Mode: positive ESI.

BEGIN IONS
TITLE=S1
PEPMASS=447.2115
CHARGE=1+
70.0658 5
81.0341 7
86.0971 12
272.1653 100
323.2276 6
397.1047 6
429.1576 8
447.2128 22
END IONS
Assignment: Low-mass fragments fit 86.0971 C5H12N+, 81.0341 C5H5O+, 70.0658 C4H8N+. Ranked ion formulas (unconfirmed): C23H31N2O7+ (score 0.11, explains 70%). Elutes at 10.8 min.

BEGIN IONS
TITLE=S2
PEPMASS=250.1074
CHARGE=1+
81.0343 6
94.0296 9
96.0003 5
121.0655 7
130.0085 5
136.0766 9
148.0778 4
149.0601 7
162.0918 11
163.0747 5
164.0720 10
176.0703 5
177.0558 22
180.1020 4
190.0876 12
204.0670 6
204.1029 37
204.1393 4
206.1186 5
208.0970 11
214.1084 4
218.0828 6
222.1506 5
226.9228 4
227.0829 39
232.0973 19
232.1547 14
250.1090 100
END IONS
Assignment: The ion is C13H16NO4+. Elutes at 10.8 min.
Fragment ions: 81.0343 = C5H5O+; 94.0296 = C5H4NO+; 121.0655 = C8H9O+; 136.0766 = C8H10NO+; 149.0601 = C9H9O2+; 162.0918 = C10H12NO+ (loss of C3H4O3); 164.0720 = C9H10NO2+ (loss of C4H6O2); 177.0558 = C10H9O3+ (loss of C3H7NO); 180.1020 = C10H14NO2+ (loss of C3H2O2); 190.0876 = C11H12NO2+ (loss of C2H4O2); 204.0670 = C11H10NO3+ (loss of C2H6O); 204.1029 = C12H14NO2+ (loss of CH2O2); 206.1186 = C12H16NO2+ (loss of CO2); 208.0970 = C11H14NO3+ (loss of C2H2O); 218.0828 = C12H12NO3+ (loss of CH4O); 232.0973 = C13H14NO3+ (loss of H2O); 250.1090 = precursor

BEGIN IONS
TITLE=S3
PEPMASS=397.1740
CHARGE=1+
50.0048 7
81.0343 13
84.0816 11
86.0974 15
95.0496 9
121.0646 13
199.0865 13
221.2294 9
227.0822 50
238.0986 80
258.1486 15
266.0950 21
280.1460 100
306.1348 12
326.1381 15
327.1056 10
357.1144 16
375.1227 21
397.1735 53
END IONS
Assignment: Low-mass fragments fit 95.0496 C6H7O+, 86.0974 C5H12N+, 84.0816 C5H10N+, 81.0343 C5H5O+. Elutes at 10.8 min.

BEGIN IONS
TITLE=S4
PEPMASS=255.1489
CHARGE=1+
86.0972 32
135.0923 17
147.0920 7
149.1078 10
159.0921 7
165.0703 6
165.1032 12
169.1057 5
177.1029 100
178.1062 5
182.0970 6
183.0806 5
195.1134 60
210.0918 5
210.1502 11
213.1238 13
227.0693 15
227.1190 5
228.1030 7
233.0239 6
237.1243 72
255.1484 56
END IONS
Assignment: Precursor loses C6H6 to 177.1029. Low-mass fragments fit 165.1032 C9H13N2O+, 159.0921 C10H11N2+, 149.1078 C9H13N2+, 147.0920 C9H11N2+, 135.0923 C8H11N2+, 86.0972 C5H12N+. Commonly read as 86.0972 (leucine or isoleucine immonium), though other structures fit. Elutes at 10.8 min.

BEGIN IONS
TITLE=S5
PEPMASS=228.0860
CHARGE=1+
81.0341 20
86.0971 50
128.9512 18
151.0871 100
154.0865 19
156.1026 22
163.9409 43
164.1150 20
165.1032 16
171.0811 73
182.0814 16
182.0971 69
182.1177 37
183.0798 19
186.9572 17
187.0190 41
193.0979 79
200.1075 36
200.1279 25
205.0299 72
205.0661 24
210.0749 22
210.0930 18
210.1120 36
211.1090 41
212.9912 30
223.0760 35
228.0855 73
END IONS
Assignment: Precursor loses CH2O2 to 182.0814, C2H2O3 to 154.0865. Low-mass fragments fit 165.1032 C9H13N2O+, 156.1026 C8H14NO2+, 151.0871 C8H11N2O+, 86.0971 C5H12N+, 81.0341 C5H5O+. Commonly read as 86.0971 (leucine or isoleucine immonium), though other structures fit. Elutes at 10.9 min.

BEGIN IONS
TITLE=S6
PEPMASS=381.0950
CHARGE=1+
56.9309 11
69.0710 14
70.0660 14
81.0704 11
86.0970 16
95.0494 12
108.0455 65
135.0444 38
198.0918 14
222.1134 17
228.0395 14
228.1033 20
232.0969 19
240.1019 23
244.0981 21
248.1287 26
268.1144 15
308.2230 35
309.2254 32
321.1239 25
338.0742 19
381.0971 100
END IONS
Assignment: Low-mass fragments fit 108.0455 C6H6NO+, 95.0494 C6H7O+, 86.0970 C5H12N+, 81.0704 C6H9+, 70.0660 C4H8N+. Commonly read as 86.0970 (leucine or isoleucine immonium), 70.0660 (proline immonium), though other structures fit. Elutes at 10.9 min.

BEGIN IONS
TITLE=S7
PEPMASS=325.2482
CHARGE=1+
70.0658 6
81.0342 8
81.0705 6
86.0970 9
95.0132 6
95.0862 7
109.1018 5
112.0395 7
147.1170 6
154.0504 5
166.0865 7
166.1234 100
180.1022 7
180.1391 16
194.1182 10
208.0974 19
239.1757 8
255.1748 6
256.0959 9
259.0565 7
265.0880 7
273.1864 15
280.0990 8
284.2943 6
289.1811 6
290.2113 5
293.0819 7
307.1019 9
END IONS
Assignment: Likely formula C18H32N2O3 ([M+H]+, ion C18H33N2O3+). Elutes at 10.8 min.
Fragment ions: 70.0658 = C4H8N+; 81.0342 = C5H5O+; 81.0705 = C6H9+; 86.0970 = C5H12N+; 95.0132 = C5H3O2+; 95.0862 = C7H11+; 109.1018 = C8H13+; 112.0395 = C5H6NO2+; 147.1170 = C11H15+; 154.0504 = C7H8NO3+; 166.0865 = C9H12NO2+; 166.1234 = C10H16NO+; 180.1022 = C10H14NO2+; 180.1391 = C11H18NO+; 194.1182 = C11H16NO2+; 239.1757 = C13H23N2O2+ (loss of C5H10O)

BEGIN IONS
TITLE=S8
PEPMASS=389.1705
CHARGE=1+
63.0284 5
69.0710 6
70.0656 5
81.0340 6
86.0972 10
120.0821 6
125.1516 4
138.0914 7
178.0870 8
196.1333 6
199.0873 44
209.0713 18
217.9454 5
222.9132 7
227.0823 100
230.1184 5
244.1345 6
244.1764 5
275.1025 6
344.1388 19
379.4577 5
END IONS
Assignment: Ranked ion formulas (unconfirmed): C20H25N2O6+ (score 0.53, explains 67%). The first would be C20H24N2O6 as [M+H]+. If C20H25N2O6+: peaks explained: 244.1345 C15H18NO2+, 230.1184 C14H16NO2+, 227.0823 C13H11N2O2+, 209.0713 C13H9N2O+, 199.0873 C12H11N2O+, 196.1333 C11H18NO2+, 178.0870 C10H12NO2+, 138.0914 C8H12NO+, 120.0821 C8H10N+, 86.0972 C5H12N+, 81.0340 C5H5O+, 70.0656 C4H8N+, 69.0710 C5H9+. Elutes at 10.8 min.

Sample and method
Source given for the study: cereal vinegar sediment (food)
MS platform: Q Exactive HF-X
Extract: 80% methanol
Method: positive mode, HSS T3, Q Exactive HF-X
Material: cereal vinegar sediment
Project: LC-MS raw data for cereal vinegar sediments
